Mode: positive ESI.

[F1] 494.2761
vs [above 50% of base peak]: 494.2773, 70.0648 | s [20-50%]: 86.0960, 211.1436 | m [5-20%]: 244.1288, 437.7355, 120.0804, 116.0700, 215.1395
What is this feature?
By mass alone: 116.0700 C5H10NO2+, 86.0960 C5H12N+, 70.0648 C4H8N+. No confident formula. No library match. RT = 5.2 min

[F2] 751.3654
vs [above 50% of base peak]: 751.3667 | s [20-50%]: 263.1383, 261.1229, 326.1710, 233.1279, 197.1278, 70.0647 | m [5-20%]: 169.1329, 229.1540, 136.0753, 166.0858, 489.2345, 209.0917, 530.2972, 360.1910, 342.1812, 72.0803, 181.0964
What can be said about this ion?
Likely CC(C)C(NC(=O)C1CCCN1C(=O)C(N)Cc1ccc(O)cc1)C(=O)NC(CCC(=O)O)C(=O)N1CCCC1C(=O)NC(Cc1ccccc1)C(=O)O or a close isomer (C38H50N6O10, [M+H]+). RT = 5.2 min.
Candidates for C38H50N6O10 [M+H]+, with the chance of each: CC(C)C(NC(=O)C1CCCN1C(=O)C(N)Cc1ccc(O)cc1)C(=O)NC(CCC(=O)O)C(=O)N1CCCC1C(=O)NC(Cc1ccccc1)C(=O)O (0.71); CC(C)C(NC(=O)C(N)Cc1ccc(O)cc1)C(=O)N1CCCC1C(=O)NC(CCC(=O)O)C(=O)N1CCCC1C(=O)NC(Cc1ccccc1)C(=O)O (0.04); other (0.25)
Peaks: 70.0647 C4H8N+; 72.0803 C4H10N+; 136.0753 C8H10NO+; 166.0858 C9H12NO2+; 169.1329 C9H17N2O+; 181.0964 C9H13N2O2+; 197.1278 C10H17N2O2+; 209.0917 C10H13N2O3+; 229.1540 C11H21N2O3+; 233.1279 C13H17N2O2+; 261.1229 C14H17N2O3+; 263.1383 C14H19N2O3+; 751.3667 precursor

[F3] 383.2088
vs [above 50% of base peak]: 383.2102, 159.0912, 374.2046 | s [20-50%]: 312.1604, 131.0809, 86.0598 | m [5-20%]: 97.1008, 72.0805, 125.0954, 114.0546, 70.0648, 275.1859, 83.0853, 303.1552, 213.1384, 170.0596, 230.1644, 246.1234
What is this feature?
By mass alone: 97.1008 C7H13+, 86.0598 C4H8NO+, 83.0853 C6H11+, 72.0805 C4H10N+, 70.0648 C4H8N+. No confident formula. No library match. RT = 5.3 min

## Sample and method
Source: Burkholderia multivorans
Acquired on: impact II
Preparation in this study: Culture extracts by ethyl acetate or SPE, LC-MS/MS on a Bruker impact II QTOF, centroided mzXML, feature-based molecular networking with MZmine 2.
Extract: solid-phase extraction
Medium: LB
Treatment: untreated control
Time: 48 h
Strain: CF1
Dataset: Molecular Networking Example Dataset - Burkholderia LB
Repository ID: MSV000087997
